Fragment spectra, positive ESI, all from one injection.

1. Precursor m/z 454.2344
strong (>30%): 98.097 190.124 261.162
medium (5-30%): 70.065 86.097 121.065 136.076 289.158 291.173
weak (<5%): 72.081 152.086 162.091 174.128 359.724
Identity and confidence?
Small ions: 136.076 C8H10NO+, 121.065 C8H9O+, 98.097 C6H12N+, 86.097 C5H12N+, 70.065 C4H8N+. Observed at 6.0 min.

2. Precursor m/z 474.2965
strong (>30%): 86.096 [C5H12N+] 107.049 [C7H7O+] 206.118 [C12H16NO2+] 456.247
medium (5-30%): 82.065 [C5H8N+] 128.107 [C7H14NO+] 147.080 [C10H11O+] 188.107 [C12H14NO+] 234.113 [C13H16NO3+] 319.202 [C18H27N2O3+]
weak (<5%): 70.065 100.076 [C5H10NO+] 192.102 263.174
Which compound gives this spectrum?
Best ion formula, uncertain: C26H40N3O5+. Confidence 0.50. Observed at 6.1 min.

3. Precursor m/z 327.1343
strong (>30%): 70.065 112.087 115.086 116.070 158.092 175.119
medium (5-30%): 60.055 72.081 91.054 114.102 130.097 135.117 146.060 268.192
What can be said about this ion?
Small ions: 158.092 C6H12N3O2+, 135.117 C10H15+, 130.097 C5H12N3O+, 116.070 C5H10NO2+, 115.086 C5H11N2O+, 114.102 C5H12N3+, 112.087 C5H10N3+, 91.054 C7H7+, 72.081 C4H10N+, 70.065 C4H8N+. Commonly read as 91.054 (benzyl or tropylium), 70.065 (proline immonium), though other structures fit. Observed at 6.1 min.

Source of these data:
Species: Burkholderia
Mass spectrometer: Orbitrap ID-X
Preparation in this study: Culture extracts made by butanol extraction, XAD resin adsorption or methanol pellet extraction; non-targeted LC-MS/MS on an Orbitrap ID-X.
Medium: M20
Method: Orbitrap ID-X LC-MS/MS
Extract: butanol
Project: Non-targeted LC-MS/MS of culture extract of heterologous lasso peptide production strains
